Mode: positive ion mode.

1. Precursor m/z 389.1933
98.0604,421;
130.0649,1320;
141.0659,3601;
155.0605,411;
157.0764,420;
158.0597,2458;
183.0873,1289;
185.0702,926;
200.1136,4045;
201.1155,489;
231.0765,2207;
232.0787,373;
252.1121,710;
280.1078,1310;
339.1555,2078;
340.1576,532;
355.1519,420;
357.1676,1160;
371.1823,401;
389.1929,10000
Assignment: Mass differences fit CH4O to 357.1676. Low-mass fragments fit 130.0649 C9H8N+, 98.0604 C5H8NO+. Often a marker: 130.0649 (indole methylene); isomers are possible. Retention time: 275 s.

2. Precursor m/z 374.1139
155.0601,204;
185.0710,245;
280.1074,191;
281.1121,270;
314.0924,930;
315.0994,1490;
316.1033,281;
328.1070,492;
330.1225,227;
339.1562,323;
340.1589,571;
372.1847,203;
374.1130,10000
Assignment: Mass differences fit CO2 to 330.1225, CH2O2 to 328.1070, C2H4O2 to 314.0924. Retention time: 308 s.

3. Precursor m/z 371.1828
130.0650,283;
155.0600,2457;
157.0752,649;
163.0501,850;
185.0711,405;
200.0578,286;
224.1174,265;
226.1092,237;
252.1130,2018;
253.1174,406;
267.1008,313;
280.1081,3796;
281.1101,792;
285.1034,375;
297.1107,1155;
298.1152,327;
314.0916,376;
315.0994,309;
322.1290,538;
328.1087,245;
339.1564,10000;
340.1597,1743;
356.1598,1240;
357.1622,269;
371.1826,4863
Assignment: Mass differences fit CH4O to 339.1564. Low-mass fragments fit 157.0752 C10H9N2+. Candidate ion formulas, none certain: C18H23N6O3+ (80% of fragment height). Retention time: 313 s.

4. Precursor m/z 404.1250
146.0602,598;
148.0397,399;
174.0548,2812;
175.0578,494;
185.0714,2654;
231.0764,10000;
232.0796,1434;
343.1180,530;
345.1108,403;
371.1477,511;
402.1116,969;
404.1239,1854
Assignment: Likely formula C22H17N3O5 ([M+H]+, ion C22H18N3O5+). (p = 0.71). Retention time: 317 s.
Peak assignments: 146.0602 C9H8NO+ | 174.0548 C10H8NO2+ | 185.0714 C11H9N2O+ | 231.0764 C12H11N2O3+ (C10H7NO2 lost) | 404.1239 precursor

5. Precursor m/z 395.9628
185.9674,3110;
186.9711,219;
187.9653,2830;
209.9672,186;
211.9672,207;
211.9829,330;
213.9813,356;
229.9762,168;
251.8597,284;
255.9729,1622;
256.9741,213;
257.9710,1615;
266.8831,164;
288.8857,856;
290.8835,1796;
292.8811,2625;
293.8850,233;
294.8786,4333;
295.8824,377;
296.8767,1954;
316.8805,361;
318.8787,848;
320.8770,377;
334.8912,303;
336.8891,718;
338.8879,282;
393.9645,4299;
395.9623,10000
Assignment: Reads as inorganic or metal-containing ion. (p = 0.80). Retention time: 318 s.

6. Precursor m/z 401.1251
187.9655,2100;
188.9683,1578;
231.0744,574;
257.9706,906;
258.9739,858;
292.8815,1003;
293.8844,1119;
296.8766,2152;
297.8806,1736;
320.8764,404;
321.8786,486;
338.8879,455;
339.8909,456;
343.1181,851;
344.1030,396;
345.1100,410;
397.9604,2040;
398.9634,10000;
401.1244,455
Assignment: Tentative composition C22H17N4O4+. Another ion of the same compound would help confirm this. Much of the strong signal is not assigned to this ion. Retention time: 323 s.

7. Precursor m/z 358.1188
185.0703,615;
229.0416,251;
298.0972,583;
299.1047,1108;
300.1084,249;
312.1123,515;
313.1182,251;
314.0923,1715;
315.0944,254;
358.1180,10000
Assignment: Likely formula C21H15N3O3 ([M+H]+, ion C21H16N3O3+). (p = 0.70). Retention time: 337 s.
Peak assignments: 185.0703 C11H9N2O+ (C10H7NO2 lost) | 298.0972 C19H12N3O+ (C2H4O2 lost) | 312.1123 C20H14N3O+ (CH2O2 lost) | 314.0923 C19H12N3O2+ (C2H4O lost) | 358.1180 precursor

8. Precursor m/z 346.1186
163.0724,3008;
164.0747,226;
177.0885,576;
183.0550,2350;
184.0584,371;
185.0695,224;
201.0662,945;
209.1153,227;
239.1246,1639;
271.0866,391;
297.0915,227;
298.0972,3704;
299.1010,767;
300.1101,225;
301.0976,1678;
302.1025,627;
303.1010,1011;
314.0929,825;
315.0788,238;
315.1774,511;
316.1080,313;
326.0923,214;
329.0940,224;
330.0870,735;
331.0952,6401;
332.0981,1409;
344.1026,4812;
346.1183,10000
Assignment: Likely formula C20H15N3O3 ([M+H]+, ion C20H16N3O3+). (p = 0.82). Retention time: 347 s.
Peak assignments: 183.0550 C11H7N2O+ (C9H9NO2 lost) | 201.0662 C11H9N2O2+ (C9H7NO lost) | 271.0866 C18H11N2O+ (C2H5NO2 lost) | 298.0972 C19H12N3O+ (CH4O2 lost) | 301.0976 C19H13N2O2+ (CH3NO lost) | 314.0929 C19H12N3O2+ (CH4O lost) | 316.1080 C19H14N3O2+ (CH2O lost) | 330.0870 C19H12N3O3+ (CH4 lost) | 331.0952 C19H13N3O3+• | 346.1183 precursor

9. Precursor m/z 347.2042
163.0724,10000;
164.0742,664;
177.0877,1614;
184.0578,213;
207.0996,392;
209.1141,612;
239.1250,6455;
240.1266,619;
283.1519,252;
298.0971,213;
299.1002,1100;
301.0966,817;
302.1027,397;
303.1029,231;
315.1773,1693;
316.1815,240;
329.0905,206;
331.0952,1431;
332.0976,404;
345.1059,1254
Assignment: Tentatively COCNc1nc(N(COC)COC)nc(N(COC)COC)n1 (C13H26N6O5, [M+H]+). Class: Triazines. (p = 0.67). Retention time: 351 s.
Structure candidates for C13H26N6O5 [M+H]+, most likely first: COCNc1nc(N(COC)COC)nc(N(COC)COC)n1 (0.67) | none of these (0.33)
Peak assignments: 163.0724 C6H7N6+ (C7H20O5 lost) | 177.0877 C7H9N6+ (C6H18O5 lost) | 239.1250 C11H17N3O3+• | 315.1773 C12H23N6O4+ (CH4O lost)

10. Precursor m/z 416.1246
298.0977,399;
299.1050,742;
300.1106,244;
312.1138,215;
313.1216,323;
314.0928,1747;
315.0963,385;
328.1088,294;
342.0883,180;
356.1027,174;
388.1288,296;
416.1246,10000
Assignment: Mass differences fit CO to 388.1288. Candidate ion formulas, none certain: C23H18N3O5+ (100% of fragment height). Retention time: 354 s.

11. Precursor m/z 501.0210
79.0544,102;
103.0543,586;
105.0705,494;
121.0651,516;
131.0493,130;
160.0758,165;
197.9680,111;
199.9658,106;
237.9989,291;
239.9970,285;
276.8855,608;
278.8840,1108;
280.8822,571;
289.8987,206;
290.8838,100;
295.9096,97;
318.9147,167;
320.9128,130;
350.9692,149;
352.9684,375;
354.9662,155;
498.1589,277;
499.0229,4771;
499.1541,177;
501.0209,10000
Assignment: Low-mass fragments fit 121.0651 C8H9O+, 105.0705 C8H9+, 103.0543 C8H7+. Retention time: 362 s.

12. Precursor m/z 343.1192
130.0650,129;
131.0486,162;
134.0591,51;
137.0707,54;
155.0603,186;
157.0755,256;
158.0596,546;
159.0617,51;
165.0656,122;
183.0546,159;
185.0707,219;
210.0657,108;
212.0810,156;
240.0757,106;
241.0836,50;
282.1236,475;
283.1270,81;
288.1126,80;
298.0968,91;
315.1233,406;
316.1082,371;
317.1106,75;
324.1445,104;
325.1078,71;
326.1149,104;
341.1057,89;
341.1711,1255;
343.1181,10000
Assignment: Tentative composition C20H15N4O2+. Class: Indoles and derivatives. (p = 0.78). Retention time: 374 s.
Peak assignments: 130.0650 C9H8N+ | 131.0486 C9H7O+ | 134.0591 C8H8NO+ | 155.0603 C10H7N2+ (C10H8N2O2 lost) | 157.0755 C10H9N2+ (C10H6N2O2 lost) | 158.0596 C10H8NO+ (C10H7N3O lost) | 165.0656 C8H9N2O2+ (C12H6N2 lost) | 183.0546 C11H7N2O+ (C9H8N2O lost) | 185.0707 C11H9N2O+ (C9H6N2O lost) | 210.0657 C12H8N3O+ (C8H7NO lost) | 212.0810 C12H10N3O+ (C8H5NO lost) | 240.0757 C13H10N3O2+ (C7H5N lost) | 288.1126 C18H14N3O+ (C2HNO lost) | 298.0968 C19H12N3O+ (CH3NO lost) | 315.1233 C19H15N4O+ (CO lost) | 316.1082 C19H14N3O2+ (HCN lost) | 325.1078 C20H13N4O+ (H2O lost) | 343.1181 precursor

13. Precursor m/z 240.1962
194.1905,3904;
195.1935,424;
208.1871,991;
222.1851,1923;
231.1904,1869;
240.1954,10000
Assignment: Tentative composition C14H26NO2+. (p = 0.66). Retention time: 376 s.
Peak assignments: 194.1905 C13H24N+ (CH2O2 lost) | 222.1851 C14H24NO+ (H2O lost) | 240.1954 precursor

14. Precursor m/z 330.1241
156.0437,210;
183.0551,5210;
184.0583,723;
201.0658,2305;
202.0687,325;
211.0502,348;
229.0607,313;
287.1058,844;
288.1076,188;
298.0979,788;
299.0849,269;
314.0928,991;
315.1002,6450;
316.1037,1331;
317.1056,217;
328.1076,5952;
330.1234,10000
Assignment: Likely formula C20H15N3O2 ([M+H]+, ion C20H16N3O2+). (p = 0.81). Retention time: 376 s.
Peak assignments: 183.0551 C11H7N2O+ (C9H9NO lost) | 201.0658 C11H9N2O2+ (C9H7N lost) | 211.0502 C12H7N2O2+ (C8H9N lost) | 298.0979 C19H12N3O+ (CH4O lost) | 314.0928 C19H12N3O2+ (CH4 lost) | 315.1002 C19H13N3O2+• | 330.1234 precursor

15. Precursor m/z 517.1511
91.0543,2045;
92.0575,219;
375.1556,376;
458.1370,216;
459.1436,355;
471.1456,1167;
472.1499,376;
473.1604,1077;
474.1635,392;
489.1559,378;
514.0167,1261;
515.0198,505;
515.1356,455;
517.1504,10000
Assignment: Mass differences fit CO to 489.1559, CO2 to 473.1604, CH2O2 to 471.1456. Low-mass fragments fit 91.0543 C7H7+. Often a marker: 91.0543 (benzyl or tropylium); isomers are possible. Retention time: 379 s.

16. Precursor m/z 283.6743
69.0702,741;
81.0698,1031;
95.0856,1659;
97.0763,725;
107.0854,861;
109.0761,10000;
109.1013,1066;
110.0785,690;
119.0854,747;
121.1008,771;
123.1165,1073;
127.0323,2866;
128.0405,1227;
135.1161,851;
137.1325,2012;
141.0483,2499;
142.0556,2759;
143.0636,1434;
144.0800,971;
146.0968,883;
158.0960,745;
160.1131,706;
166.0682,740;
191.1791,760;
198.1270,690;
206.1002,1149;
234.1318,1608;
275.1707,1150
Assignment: Low-mass fragments fit 81.0698 C6H9+, 69.0702 C5H9+. Retention time: 383 s.

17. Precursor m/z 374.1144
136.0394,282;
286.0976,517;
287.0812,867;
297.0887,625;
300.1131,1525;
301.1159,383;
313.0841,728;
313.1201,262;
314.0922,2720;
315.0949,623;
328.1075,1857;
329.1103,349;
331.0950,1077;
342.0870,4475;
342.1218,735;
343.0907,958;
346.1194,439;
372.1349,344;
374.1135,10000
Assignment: Tentative composition C21H16N3O4+. (p = 0.51). Retention time: 387 s.
Peak assignments: 136.0394 C7H6NO2+ | 286.0976 C18H12N3O+ (C3H4O3 lost) | 287.0812 C18H11N2O2+ (C3H5NO2 lost) | 300.1131 C19H14N3O+ (C2H2O3 lost) | 314.0922 C19H12N3O2+ (C2H4O2 lost) | 328.1075 C20H14N3O2+ (CH2O2 lost) | 342.0870 C20H12N3O3+ (CH4O lost) | 346.1194 C20H16N3O3+ (CO lost) | 374.1135 precursor

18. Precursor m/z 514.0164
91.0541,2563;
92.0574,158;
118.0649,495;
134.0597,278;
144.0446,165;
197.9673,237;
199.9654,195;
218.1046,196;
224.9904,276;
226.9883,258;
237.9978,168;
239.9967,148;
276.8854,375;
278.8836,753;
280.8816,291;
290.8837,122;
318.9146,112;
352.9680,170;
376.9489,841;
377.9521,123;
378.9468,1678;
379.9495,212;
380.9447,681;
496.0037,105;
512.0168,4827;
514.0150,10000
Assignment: Low-mass fragments fit 118.0649 C8H8N+, 91.0541 C7H7+. Often a marker: 91.0541 (benzyl or tropylium); isomers are possible. Retention time: 400 s.

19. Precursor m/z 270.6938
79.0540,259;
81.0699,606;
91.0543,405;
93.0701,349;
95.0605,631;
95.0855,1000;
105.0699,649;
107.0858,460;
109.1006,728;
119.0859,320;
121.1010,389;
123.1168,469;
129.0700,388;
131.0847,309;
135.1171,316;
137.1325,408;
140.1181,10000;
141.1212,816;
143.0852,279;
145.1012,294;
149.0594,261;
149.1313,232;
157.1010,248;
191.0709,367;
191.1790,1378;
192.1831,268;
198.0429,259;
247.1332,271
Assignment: Unknown. Retention time: 402 s.

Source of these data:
Species: Hyrtios (sponge)
Extract: dichloromethane-methanol (1:1)
Material: frozen sponge tissue
Method: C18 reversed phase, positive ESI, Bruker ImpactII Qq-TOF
Setting: Solomon Islands
Title: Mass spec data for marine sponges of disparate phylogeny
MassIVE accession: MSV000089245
